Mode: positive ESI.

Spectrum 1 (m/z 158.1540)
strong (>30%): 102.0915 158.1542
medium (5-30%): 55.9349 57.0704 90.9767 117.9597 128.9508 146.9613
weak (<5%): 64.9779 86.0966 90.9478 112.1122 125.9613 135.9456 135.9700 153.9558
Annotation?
Ion C9H20NO+, likely [M+H]+ of C9H19NO; structure open. A better scan would help confirm this. Retention 425 s.
Possible structures for C9H19NO [M+H]+ (probability): 3-methyl-N-(2-methylpropyl)butanamide, CC(C)CNC(=O)CC(C)C 0.05 | N-(2-methylpropyl)pentanamide, CCCCC(=O)NCC(C)C 0.05 | N,N-dibutylformamide, CCCCN(C=O)CCCC 0.04 | not listed 0.86
Fragment ions: m/z 57.0704 C4H9+ | m/z 86.0966 C5H12N+ loss of C4H8O | m/z 102.0915 C5H12NO+ loss of C4H8 | m/z 112.1122 C7H14N+ loss of C2H6O | m/z 158.1542 C9H20NO+ (precursor)

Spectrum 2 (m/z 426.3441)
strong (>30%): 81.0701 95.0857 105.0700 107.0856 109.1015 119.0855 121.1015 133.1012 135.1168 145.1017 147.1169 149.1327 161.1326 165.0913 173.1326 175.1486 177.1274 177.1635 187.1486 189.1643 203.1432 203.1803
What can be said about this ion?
Ion formula probably C29H45O2+. What was isolated is the M+1 isotope of that ion. Retention 425 s.

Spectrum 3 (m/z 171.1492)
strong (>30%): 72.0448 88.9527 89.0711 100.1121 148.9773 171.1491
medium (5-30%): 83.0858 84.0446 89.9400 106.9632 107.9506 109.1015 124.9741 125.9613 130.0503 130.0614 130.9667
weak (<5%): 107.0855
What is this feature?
Ion C9H19N2O+, likely [M+H]+ of C9H18N2O; structure open. Retention 426 s.

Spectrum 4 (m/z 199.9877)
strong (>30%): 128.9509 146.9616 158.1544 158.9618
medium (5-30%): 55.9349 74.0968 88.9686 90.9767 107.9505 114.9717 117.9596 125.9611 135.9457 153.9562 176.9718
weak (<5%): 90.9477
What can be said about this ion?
Likely inorganic or metal-containing ion. Retention 427 s.

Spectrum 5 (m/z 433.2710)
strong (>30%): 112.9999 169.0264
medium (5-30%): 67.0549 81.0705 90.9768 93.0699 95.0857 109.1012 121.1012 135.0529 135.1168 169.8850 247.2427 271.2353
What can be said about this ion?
Ion C22H42O6P+, likely [M+H]+ of C22H41O6P; structure open. Retention 427 s.
Possible structures (probability): CCCCCCCCC=CCCCCCCCC(=O)OCC1COP(=O)(OC)O1 as [M+H]+ 0.26 | CCCCCC=CCC=CCCCCCCC=COCC(O)COP(=O)(O)OC as [M+H]+ (in silico) 0.09 | CCCCCCCCC=CCCCCCCCC(=O)OCC(O)COP(=O)(O)OC as [M+H-H2O]+ 0.03 | not listed 0.62
Fragment ions: m/z 67.0549 C5H7+ | m/z 81.0705 C6H9+ | m/z 93.0699 C7H9+ | m/z 95.0857 C7H11+ | m/z 109.1012 C8H13+ | m/z 112.9999 CH6O4P+ | m/z 121.1012 C9H13+ | m/z 135.1168 C10H15+ | m/z 169.0264 C4H10O5P+ | m/z 247.2427 C18H31+

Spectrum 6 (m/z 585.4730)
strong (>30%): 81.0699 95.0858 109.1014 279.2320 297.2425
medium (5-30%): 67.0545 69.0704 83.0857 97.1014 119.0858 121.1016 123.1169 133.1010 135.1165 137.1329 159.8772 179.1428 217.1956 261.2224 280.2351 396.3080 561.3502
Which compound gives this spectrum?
Ion formula probably C34H65O7+. Retention 427 s.
Fragment ions: m/z 67.0545 C5H7+ | m/z 69.0704 C5H9+ | m/z 81.0699 C6H9+ | m/z 83.0857 C6H11+ | m/z 95.0858 C7H11+ | m/z 97.1014 C7H13+ | m/z 109.1014 C8H13+ | m/z 119.0858 C9H11+ | m/z 121.1016 C9H13+ | m/z 123.1169 C9H15+ | m/z 133.1010 C10H13+ | m/z 135.1165 C10H15+ | m/z 137.1329 C10H17+ | m/z 179.1428 C12H19O+ | m/z 217.1956 C16H25+ | m/z 261.2224 C18H29O+ | m/z 279.2320 C18H31O2+ | m/z 297.2425 C18H33O3+

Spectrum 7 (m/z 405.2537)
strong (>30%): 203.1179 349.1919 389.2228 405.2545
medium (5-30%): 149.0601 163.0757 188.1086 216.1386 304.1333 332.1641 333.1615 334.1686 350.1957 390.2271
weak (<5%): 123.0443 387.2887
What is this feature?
Ion formula probably C26H33N2O2+. Retention 429 s.
Fragment ions: m/z 123.0443 C7H7O2+ | m/z 149.0601 C9H9O2+ | m/z 163.0757 C10H11O2+ | m/z 203.1179 C12H15N2O+ | m/z 216.1386 C14H18NO+ | m/z 304.1333 C20H18NO2+ | m/z 332.1641 C22H22NO2+ loss of C4H11N | m/z 333.1615 C21H21N2O2+ loss of C5H12 | m/z 334.1686 C21H22N2O2+• | m/z 349.1919 C22H25N2O2+ loss of C4H8 | m/z 389.2228 C25H29N2O2+ loss of CH4 | m/z 405.2545 C26H33N2O2+ (precursor)

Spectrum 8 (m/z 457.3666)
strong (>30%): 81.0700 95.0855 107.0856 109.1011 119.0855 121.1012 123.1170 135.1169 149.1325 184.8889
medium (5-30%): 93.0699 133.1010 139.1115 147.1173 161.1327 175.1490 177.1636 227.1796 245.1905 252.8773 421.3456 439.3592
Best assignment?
Ion C30H49O3+, likely [M+H]+ of C30H48O3; structure open. Retention 430 s.
Fragment ions: m/z 81.0700 C6H9+ | m/z 93.0699 C7H9+ | m/z 95.0855 C7H11+ | m/z 107.0856 C8H11+ | m/z 109.1011 C8H13+ | m/z 119.0855 C9H11+ | m/z 121.1012 C9H13+ | m/z 123.1170 C9H15+ | m/z 133.1010 C10H13+ | m/z 135.1169 C10H15+ | m/z 139.1115 C9H15O+ | m/z 147.1173 C11H15+ | m/z 149.1325 C11H17+ | m/z 161.1327 C12H17+ | m/z 175.1490 C13H19+ | m/z 177.1636 C13H21+ | m/z 227.1796 C17H23+ | m/z 245.1905 C17H25O+ | m/z 421.3456 C30H45O+ loss of 2 H2O | m/z 439.3592 C30H47O2+ loss of H2O

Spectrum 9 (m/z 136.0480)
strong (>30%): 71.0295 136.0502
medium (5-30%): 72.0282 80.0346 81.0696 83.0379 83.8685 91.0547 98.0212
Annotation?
Ion formula probably C4H7N3NaO+. Another ion of the same compound would help confirm this. Retention 431 s.

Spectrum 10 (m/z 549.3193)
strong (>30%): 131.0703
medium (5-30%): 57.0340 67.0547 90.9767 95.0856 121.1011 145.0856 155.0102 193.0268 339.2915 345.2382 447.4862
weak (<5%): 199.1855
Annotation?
Ion formula probably C27H50O9P+. Another ion of the same compound would help confirm this. Retention 431 s.
Fragment ions: m/z 57.0340 C3H5O+ | m/z 67.0547 C5H7+ | m/z 95.0856 C7H11+ | m/z 121.1011 C9H13+ | m/z 131.0703 C6H11O3+ | m/z 145.0856 C7H13O3+ | m/z 155.0102 C3H8O5P+ | m/z 193.0268 C6H10O5P+ | m/z 339.2915 C21H39O3+

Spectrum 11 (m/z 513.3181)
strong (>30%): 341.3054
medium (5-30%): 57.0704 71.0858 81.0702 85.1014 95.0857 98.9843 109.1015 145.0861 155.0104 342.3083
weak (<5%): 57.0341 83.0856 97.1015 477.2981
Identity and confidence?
Likely the lipid LPG 18:0 (C24H49O9P, [M+H]+). Retention 431 s.
Fragment ions: m/z 57.0341 C3H5O+ | m/z 57.0704 C4H9+ | m/z 71.0858 C5H11+ | m/z 81.0702 C6H9+ | m/z 83.0856 C6H11+ | m/z 85.1014 C6H13+ | m/z 95.0857 C7H11+ | m/z 97.1015 C7H13+ | m/z 98.9843 H4O4P+ | m/z 109.1015 C8H13+ | m/z 145.0861 C7H13O3+ | m/z 155.0104 C3H8O5P+ | m/z 341.3054 C21H41O3+ | m/z 477.2981 C24H46O7P+ loss of 2 H2O

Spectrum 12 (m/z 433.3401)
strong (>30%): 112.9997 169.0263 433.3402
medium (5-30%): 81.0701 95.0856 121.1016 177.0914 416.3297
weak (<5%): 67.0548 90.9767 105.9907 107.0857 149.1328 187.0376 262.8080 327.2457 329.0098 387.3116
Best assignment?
Ion formula probably C26H45N2O3+. A better scan would help confirm this. Retention 432 s.

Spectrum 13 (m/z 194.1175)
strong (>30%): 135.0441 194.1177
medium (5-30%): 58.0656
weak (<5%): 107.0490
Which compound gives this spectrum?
[M]+ of C11H16NO2; best candidate, uncertain: (4-carboxyphenyl)methyl-trimethylazanium, C[N+](C)(C)Cc1ccc(C(=O)O)cc1. Retention 436 s.
Possible structures for C11H16NO2 [M]+ (probability): (4-carboxyphenyl)methyl-trimethylazanium, C[N+](C)(C)Cc1ccc(C(=O)O)cc1 0.58 | (3-carboxyphenyl)methyl-trimethylazanium, C[N+](C)(C)Cc1cccc(C(=O)O)c1 0.06 | not listed 0.36
Fragment ions: m/z 58.0656 C3H8N+ | m/z 107.0490 C7H7O+ loss of C4H9NO | m/z 135.0441 C8H7O2+ loss of C3H9N | m/z 194.1177 C11H16NO2+ (precursor)

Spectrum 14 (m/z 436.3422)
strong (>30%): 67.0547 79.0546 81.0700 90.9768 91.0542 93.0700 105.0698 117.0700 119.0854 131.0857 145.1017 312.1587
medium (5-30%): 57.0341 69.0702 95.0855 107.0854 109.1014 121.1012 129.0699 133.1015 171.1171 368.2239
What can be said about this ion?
Composition C26H46NO4+; not identified further. Retention 436 s.
Fragment ions: m/z 57.0341 C3H5O+ | m/z 67.0547 C5H7+ | m/z 69.0702 C5H9+ | m/z 79.0546 C6H7+ | m/z 81.0700 C6H9+ | m/z 91.0542 C7H7+ | m/z 93.0700 C7H9+ | m/z 95.0855 C7H11+ | m/z 105.0698 C8H9+ | m/z 107.0854 C8H11+ | m/z 109.1014 C8H13+ | m/z 117.0700 C9H9+ | m/z 119.0854 C9H11+ | m/z 121.1012 C9H13+ | m/z 129.0699 C10H9+ | m/z 131.0857 C10H11+ | m/z 133.1015 C10H13+ | m/z 145.1017 C11H13+ | m/z 171.1171 C13H15+

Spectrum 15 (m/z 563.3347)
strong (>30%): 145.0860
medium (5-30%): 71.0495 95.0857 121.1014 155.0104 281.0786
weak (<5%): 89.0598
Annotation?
Ion formula probably C28H52O9P+. Retention 436 s.
Fragment ions: m/z 71.0495 C4H7O+ | m/z 89.0598 C4H9O2+ | m/z 95.0857 C7H11+ | m/z 121.1014 C9H13+ | m/z 145.0860 C7H13O3+ | m/z 155.0104 C3H8O5P+ | m/z 281.0786 C10H18O7P+
